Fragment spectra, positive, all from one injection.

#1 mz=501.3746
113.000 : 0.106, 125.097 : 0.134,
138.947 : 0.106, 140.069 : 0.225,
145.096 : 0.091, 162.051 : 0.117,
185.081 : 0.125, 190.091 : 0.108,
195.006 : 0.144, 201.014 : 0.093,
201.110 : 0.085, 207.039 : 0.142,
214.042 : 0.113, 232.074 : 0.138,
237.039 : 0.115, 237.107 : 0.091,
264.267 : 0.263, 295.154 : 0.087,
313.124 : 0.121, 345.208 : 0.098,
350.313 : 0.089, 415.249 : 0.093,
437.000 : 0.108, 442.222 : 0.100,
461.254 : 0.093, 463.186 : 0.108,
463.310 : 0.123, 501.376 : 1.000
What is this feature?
By mass alone: 145.096 C6H13N2O2+, 125.097 C8H13O+. No formula scored well. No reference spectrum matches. Observed at 516 s.

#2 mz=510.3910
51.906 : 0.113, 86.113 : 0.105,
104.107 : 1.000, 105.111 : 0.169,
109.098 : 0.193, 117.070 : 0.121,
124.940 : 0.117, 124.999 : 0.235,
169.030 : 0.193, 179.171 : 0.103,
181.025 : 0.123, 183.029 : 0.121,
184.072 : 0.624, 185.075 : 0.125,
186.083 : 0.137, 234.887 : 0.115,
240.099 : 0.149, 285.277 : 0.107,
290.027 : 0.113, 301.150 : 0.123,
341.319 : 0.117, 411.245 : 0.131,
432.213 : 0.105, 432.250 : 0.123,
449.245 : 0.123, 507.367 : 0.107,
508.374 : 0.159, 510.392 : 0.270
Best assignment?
Likely formula C26H56NO6P ([M+H]+, ion C26H57NO6P+). Observed at 461 s.

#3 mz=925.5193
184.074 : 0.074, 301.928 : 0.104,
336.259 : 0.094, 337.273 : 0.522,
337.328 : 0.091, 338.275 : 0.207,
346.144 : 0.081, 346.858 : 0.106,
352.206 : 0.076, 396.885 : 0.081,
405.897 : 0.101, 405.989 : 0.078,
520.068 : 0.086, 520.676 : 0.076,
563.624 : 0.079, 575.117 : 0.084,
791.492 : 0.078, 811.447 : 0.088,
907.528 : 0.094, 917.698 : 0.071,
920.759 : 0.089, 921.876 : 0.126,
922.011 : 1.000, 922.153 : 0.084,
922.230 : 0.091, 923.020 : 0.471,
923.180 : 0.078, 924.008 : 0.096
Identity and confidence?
Ion formula probably C45H83O15P2+. Some main peaks are unassigned, so the spectrum may be mixed. Observed at 568 s.

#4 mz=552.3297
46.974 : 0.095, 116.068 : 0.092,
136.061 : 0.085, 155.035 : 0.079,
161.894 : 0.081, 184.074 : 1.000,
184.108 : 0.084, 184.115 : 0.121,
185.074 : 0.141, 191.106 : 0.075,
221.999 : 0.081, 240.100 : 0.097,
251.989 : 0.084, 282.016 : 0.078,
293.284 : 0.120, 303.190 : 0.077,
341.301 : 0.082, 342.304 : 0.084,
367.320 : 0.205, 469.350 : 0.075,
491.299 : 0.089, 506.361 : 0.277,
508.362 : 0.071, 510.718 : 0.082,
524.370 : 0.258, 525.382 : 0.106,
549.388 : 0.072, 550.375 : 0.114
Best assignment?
Ion formula probably C26H51NO9P+. Observed at 451 s.
Peak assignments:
m/z 367.320 C23H43O3+
m/z 293.284 C20H37O+
m/z 240.100 C8H19NO5P+
m/z 191.106 C12H15O2+
m/z 184.074 C5H15NO4P+
m/z 136.061 C4H10NO4+

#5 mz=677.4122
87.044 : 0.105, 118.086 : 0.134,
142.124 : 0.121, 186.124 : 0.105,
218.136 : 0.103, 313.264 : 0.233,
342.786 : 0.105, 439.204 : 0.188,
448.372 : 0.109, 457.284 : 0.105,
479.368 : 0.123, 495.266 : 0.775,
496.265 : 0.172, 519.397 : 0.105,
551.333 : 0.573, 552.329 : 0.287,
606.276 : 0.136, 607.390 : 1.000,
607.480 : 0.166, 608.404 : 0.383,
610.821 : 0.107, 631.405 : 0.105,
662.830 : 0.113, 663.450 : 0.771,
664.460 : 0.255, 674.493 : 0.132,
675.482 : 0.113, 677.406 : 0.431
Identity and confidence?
By mass alone: 118.086 C5H12NO2+, 87.044 C4H7O2+. No formula scored well. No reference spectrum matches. Observed at 605 s.

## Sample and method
Source: Mus musculus
Mass spectrometer: maXis
This injection: method: C18 reverse phase, ESI positive, maXis impact HD; material: duodenum tissue; extract: methanol-water (7:3); genotype: specific pathogen free
Project: GF vs. SPF Mouse Duodenum
MassIVE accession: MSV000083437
